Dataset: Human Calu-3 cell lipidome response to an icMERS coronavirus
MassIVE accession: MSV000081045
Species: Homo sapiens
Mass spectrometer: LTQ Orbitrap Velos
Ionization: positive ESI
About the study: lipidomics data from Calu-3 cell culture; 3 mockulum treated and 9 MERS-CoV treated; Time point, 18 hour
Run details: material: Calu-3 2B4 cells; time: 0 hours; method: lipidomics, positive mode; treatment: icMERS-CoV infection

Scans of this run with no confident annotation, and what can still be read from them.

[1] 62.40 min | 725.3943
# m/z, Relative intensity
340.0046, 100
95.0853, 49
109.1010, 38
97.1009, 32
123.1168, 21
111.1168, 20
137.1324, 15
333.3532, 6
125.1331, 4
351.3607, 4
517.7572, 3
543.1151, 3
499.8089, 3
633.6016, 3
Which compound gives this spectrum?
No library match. Formula: undetermined. Fragments with one fitting formula: 137.1324 C10H17+, 123.1168 C9H15+, 111.1168 C8H15+, 109.1010 C8H13+, 97.1009 C7H13+, 95.0853 C7H11+.

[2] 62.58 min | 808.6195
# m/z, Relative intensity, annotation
392.3073, 100, 
417.3598, 49, C27H47NO2+•
667.6689, 33, 
446.3472, 30, 
420.3259, 19, 
790.6650, 18, 
749.5540, 16, 
363.2633, 6, 
389.3438, 6, 
294.2935, 4, 
418.3295, 3, 
421.3265, 3, 
764.6124, 2, 
540.3398, 2, 
What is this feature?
Best ion formula, uncertain: C47H87NO7P+. This scan alone may not settle the call.

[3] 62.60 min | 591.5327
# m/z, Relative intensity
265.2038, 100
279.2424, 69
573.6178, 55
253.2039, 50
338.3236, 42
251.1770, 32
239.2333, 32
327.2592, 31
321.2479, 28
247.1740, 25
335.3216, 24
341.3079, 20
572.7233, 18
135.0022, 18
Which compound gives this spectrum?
Ion formula C38H71O4+; adduct and structure open. This scan alone may not settle the call.

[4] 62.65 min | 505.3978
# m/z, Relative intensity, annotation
109.1010, 100, C8H13+
123.1168, 75, C9H15+
95.0855, 73, C7H11+
97.1010, 64, C7H13+
137.1323, 53, C10H17+
111.1168, 50, C8H15+
455.4580, 47, 
283.3185, 46, 
137.0596, 44, C8H9O2+
282.3163, 38, C19H40N+
151.1487, 33, C11H19+
109.0280, 29, C6H5O2+
125.1325, 26, C9H17+
135.1171, 24, C10H15+
Which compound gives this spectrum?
Best ion formula, uncertain: C30H53N2O4+. This scan alone may not settle the call.

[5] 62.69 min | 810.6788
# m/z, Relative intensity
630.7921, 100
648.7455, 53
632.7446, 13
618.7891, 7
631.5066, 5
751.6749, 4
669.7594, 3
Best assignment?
Ion formula C48H92NO8+; adduct and structure open. This scan alone may not settle the call. Some main peaks are unassigned, so the spectrum may be mixed.

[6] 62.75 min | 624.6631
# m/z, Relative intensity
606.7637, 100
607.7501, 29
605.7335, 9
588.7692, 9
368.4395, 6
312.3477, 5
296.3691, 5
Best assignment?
Ion formula C41H86NO2+; adduct and structure open. This scan alone may not settle the call.

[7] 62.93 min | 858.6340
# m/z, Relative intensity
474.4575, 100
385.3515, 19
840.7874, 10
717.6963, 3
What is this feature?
Ion formula C51H89NO7P+; adduct and structure open. Class: Glycerophospholipids. This scan alone may not settle the call.

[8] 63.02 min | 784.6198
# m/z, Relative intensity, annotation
446.3879, 100, 
390.3364, 45, C25H44NO2+
418.3729, 22, 
766.7015, 18, 
339.3422, 16, 
395.4296, 15, 
643.6702, 8, 
364.3337, 8, 
421.4218, 6, 
367.3955, 5, 
724.6265, 4, 
725.6533, 4, 
392.3813, 3, 
740.6626, 2, 
Which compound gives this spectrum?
[M+H]+ of PE O-40:3, C45H86NO7P. This scan alone may not settle the call.

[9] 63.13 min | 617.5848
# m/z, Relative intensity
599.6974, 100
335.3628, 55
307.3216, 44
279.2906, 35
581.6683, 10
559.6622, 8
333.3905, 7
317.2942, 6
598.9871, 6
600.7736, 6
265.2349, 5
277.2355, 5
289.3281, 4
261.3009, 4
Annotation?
Best ion formula, uncertain: C41H77O3+. This scan alone may not settle the call. Some main peaks are unassigned, so the spectrum may be mixed.

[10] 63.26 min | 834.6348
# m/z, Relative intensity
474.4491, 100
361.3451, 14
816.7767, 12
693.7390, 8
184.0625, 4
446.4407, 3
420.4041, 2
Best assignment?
Best ion formula, uncertain: C49H89NO7P+. This scan alone may not settle the call.

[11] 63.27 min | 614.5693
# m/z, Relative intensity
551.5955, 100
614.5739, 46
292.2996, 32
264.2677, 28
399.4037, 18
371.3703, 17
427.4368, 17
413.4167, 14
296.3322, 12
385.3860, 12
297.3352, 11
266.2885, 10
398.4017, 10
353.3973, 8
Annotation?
Ion formula C37H76NO5+; adduct and structure open. This scan alone may not settle the call.

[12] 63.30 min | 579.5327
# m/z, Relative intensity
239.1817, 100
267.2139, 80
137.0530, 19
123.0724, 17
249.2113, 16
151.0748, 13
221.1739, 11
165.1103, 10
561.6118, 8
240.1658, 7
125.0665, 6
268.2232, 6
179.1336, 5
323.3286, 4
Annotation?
Ion formula C37H71O4+; adduct and structure open. This scan alone may not settle the call.

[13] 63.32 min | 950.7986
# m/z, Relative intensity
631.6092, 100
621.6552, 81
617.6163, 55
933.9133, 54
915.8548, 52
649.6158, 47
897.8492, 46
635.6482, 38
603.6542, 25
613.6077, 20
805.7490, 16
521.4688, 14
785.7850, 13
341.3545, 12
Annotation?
Ion formula C57H108NO9+; adduct and structure open. This scan alone may not settle the call.

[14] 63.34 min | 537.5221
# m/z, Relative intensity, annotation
537.5242, 100, C35H69O3+ (precursor)
239.2370, 33, C16H31O+
95.0854, 28, C7H11+
297.2786, 25, C19H37O2+
109.1011, 22, C8H13+
97.1010, 17, C7H13+
123.1168, 15, C9H15+
257.2474, 13, C16H33O2+
99.1166, 10, C7H15+
137.1324, 9, C10H17+
111.1167, 8, C8H15+
113.1325, 6, C8H17+
149.0599, 5, 
221.2267, 5, C16H29+
What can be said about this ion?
Best ion formula, uncertain: C35H69O3+. This ion alone may not settle the call.

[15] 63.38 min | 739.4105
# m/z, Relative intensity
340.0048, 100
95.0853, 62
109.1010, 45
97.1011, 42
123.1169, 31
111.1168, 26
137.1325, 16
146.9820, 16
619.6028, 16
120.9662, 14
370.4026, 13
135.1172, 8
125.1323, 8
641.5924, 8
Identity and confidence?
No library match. Formula: undetermined. Fragments with one fitting formula: 137.1325 C10H17+, 135.1172 C10H15+, 125.1323 C9H17+, 123.1169 C9H15+, 111.1168 C8H15+, 109.1010 C8H13+, 97.1011 C7H13+, 95.0853 C7H11+.

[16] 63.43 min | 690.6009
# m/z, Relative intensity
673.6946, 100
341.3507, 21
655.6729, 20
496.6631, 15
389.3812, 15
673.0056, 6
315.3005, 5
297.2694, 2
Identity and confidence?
Ion formula C43H80NO5+; adduct and structure open. This scan alone may not settle the call. Some main peaks are unassigned, so the spectrum may be mixed.

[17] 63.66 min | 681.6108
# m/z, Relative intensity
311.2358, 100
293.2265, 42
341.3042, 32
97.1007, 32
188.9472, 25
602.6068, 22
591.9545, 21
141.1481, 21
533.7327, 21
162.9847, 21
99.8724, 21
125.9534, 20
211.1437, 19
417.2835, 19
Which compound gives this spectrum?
Best ion formula, uncertain: C41H81N2O5+. This ion alone may not settle the call.

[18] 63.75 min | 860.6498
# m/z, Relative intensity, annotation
474.4659, 100, C32H60NO+
387.3471, 22, C23H47O4+
842.7289, 11, 
719.7399, 7, 
675.7144, 3, 
801.7445, 2, 
500.5152, 2, 
What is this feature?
Ion formula C51H91NO7P+; adduct and structure open. This scan alone may not settle the call.

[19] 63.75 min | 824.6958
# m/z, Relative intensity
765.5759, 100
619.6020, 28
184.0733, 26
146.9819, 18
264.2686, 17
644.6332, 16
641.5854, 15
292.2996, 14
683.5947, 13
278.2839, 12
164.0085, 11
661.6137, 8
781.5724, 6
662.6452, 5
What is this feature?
Best ion formula, uncertain: C49H94NO8+.

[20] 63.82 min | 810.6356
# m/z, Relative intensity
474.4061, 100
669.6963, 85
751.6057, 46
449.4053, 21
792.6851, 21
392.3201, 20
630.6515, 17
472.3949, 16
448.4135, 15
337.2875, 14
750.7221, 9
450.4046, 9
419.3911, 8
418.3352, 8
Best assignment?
Tentatively the lipid PE 42:2 (C47H90NO8P, [M+H-H2O]+).

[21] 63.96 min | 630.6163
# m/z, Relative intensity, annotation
264.2687, 100, C18H34N+
282.2792, 19, C18H36NO+
252.2687, 12, C17H34N+
630.6109, 2, 
612.6078, 2, 
Annotation?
Tentatively the lipid Cer 42:2;O2 (C42H81NO3, [M+H-H2O]+).

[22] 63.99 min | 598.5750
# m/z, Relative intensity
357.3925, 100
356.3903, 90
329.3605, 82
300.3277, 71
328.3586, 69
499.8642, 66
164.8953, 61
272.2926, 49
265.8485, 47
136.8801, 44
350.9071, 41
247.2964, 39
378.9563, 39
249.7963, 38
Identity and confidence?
Best ion formula, uncertain: C37H76NO4+.

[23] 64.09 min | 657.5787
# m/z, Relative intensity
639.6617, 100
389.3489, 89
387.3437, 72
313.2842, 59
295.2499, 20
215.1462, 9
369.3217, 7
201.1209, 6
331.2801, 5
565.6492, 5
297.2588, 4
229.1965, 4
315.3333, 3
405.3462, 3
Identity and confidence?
Ion formula C43H77O4+; adduct and structure open. This scan alone may not settle the call. Some main peaks are unassigned, so the spectrum may be mixed.

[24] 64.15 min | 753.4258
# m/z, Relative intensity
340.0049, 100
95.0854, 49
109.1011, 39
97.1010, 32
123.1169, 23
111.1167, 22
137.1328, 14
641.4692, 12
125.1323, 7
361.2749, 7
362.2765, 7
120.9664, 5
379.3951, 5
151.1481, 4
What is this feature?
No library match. Formula: undetermined. Fragments with one fitting formula: 137.1328 C10H17+, 125.1323 C9H17+, 123.1169 C9H15+, 111.1167 C8H15+, 109.1011 C8H13+, 97.1010 C7H13+, 95.0854 C7H11+.

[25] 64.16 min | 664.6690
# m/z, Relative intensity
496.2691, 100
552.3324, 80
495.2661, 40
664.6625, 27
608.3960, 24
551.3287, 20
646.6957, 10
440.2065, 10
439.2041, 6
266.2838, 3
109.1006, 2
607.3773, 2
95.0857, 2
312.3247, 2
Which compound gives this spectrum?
Reads as inorganic or metal-containing ion. This scan alone may not settle the call.

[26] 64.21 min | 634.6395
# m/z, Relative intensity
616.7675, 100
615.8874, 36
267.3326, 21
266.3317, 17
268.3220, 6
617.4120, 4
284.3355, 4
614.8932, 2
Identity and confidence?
Best ion formula, uncertain: C42H82NO2+. The selected precursor is its M+2 isotope peak.

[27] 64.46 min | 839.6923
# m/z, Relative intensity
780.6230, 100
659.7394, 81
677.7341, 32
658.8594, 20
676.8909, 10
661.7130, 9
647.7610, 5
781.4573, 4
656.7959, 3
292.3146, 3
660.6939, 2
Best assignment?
Ion formula C47H97N2NaO6P+; adduct and structure open. This scan alone may not settle the call.

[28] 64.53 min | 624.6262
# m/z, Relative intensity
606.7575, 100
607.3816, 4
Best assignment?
Best ion formula, uncertain: C40H82NO3+. Some main peaks are unassigned, so the spectrum may be mixed.

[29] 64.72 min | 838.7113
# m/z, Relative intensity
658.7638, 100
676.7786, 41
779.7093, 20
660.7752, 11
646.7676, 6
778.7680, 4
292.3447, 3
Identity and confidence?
Ion formula C50H96NO8+; adduct and structure open. This scan alone may not settle the call. Some main peaks are unassigned, so the spectrum may be mixed.
